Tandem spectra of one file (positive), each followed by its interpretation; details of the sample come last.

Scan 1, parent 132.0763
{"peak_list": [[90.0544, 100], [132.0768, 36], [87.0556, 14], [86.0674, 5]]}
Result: Neutral losses: CH3NO to 87.0556. Likely Creatine, CN(CC(=O)O)C(=N)N (C4H9N3O2, [M+H]+). Likely class: Carboxylic acids and derivatives. (p = 0.85). Retention 80 s.
Chance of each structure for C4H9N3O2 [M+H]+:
  Creatine, CN(CC(=O)O)C(=N)N: 0.85
  other: 0.15

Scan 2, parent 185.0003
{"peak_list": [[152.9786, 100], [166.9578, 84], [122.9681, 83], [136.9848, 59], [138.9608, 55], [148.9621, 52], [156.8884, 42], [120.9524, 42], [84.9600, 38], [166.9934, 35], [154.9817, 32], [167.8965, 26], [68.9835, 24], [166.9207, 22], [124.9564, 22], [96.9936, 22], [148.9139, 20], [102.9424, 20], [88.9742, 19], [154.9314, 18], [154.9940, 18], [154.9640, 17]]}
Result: Reads as inorganic or metal-containing ion. (p = 0.65). Retention 27 s.

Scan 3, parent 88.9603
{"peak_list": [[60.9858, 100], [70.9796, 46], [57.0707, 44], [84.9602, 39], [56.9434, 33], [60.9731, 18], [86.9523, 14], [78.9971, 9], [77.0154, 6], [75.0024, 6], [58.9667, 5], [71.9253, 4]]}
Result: Reads as inorganic or metal-containing ion. (p = 0.80). Retention 14 s.

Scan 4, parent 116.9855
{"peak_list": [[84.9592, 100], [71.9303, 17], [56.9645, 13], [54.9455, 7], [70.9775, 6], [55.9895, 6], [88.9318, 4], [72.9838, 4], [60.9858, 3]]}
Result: Reads as inorganic or metal-containing ion. (p = 0.80). Retention 3 s.

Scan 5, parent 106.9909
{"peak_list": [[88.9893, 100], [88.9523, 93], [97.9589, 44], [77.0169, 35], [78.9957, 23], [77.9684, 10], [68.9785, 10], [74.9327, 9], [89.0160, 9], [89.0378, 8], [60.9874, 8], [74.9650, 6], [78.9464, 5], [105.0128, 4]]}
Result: Neutral losses: CO to 78.9957. Retention 33 s.

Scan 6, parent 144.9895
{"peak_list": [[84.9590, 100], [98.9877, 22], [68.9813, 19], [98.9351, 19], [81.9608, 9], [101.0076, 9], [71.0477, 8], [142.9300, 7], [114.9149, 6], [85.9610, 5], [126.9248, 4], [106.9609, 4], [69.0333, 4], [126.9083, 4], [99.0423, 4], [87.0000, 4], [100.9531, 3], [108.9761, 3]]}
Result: Reads as inorganic or metal-containing ion. (p = 0.80). Retention 45 s.

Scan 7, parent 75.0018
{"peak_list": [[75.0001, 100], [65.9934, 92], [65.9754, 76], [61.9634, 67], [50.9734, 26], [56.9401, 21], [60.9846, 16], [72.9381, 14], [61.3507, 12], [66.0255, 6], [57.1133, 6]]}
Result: Reads as inorganic or metal-containing ion. (p = 0.65). Retention 48 s.

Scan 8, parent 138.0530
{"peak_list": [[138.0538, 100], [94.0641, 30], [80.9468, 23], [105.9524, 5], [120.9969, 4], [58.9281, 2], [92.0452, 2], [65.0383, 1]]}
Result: Neutral losses: CO2 to 94.0641. Retention 83 s.

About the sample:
Species: Mus musculus
Acquired on: 6545 Q-TOF LC/MS
Extract: chloroform-methanol-water (1:3:1)
Health: ARDS
Treatment: ARDS, engineered EVs (IL10)
Latitude and longitude as deposited: 40.00 N, 83.02 W
Material: bronchoalveolar lavage fluid
Data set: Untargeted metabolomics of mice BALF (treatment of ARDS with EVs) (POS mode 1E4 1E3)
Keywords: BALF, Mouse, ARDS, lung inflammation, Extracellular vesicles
